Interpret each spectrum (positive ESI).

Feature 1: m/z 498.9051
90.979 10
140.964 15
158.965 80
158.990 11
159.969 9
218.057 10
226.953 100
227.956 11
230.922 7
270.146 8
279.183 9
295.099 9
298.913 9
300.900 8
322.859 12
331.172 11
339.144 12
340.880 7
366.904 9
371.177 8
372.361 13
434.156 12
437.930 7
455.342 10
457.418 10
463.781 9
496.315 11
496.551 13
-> Likely inorganic or metal-containing ion. A better scan would help confirm this. Retention time: 10.4 min.

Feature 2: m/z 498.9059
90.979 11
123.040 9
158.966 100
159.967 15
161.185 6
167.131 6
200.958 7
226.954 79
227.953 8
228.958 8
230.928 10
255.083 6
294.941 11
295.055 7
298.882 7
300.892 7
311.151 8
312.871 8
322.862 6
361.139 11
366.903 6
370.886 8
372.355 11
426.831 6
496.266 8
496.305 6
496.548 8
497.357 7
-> Likely inorganic or metal-containing ion. Retention time: 10.4 min.

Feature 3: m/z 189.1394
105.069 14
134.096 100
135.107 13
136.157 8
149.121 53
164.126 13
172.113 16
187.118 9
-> Composition C12H17N2+; not identified further. A better scan would help confirm this. Retention time: 10.4 min.

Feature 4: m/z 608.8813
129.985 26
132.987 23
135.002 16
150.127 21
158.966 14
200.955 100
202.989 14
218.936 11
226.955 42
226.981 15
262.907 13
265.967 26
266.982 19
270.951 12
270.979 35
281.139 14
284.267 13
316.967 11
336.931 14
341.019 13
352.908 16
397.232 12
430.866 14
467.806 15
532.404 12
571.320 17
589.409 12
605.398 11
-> Likely inorganic or metal-containing ion. Retention time: 10.4 min.

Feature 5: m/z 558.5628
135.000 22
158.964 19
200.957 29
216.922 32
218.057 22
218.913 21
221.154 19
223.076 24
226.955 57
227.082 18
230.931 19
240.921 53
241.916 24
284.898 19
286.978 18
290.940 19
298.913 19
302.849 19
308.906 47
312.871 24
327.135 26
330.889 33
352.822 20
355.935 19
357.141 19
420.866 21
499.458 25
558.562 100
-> Likely inorganic or metal-containing ion. Retention time: 10.4 min.

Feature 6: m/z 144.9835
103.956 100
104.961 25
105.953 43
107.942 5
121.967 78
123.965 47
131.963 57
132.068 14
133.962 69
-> Likely inorganic or metal-containing ion. Retention time: 10.4 min.

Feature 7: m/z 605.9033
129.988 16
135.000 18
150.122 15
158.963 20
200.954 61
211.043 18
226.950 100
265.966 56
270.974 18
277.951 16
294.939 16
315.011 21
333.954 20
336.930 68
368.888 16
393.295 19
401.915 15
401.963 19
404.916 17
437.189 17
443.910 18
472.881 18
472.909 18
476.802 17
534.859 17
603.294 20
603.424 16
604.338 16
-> Likely inorganic or metal-containing ion. Retention time: 10.5 min.

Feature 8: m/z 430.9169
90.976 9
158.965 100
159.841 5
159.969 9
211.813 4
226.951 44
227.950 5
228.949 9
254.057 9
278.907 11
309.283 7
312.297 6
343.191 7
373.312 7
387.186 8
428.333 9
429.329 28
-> Likely inorganic or metal-containing ion. Retention time: 10.5 min.

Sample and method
Species: Homo sapiens
Mass spectrometer: maXis
Preparation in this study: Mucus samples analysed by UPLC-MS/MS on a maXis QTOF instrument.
Run details: material: sinus mucus
Title: CF sinusitis samples
Tags: cystic fibrosis, sinusitis, sputum
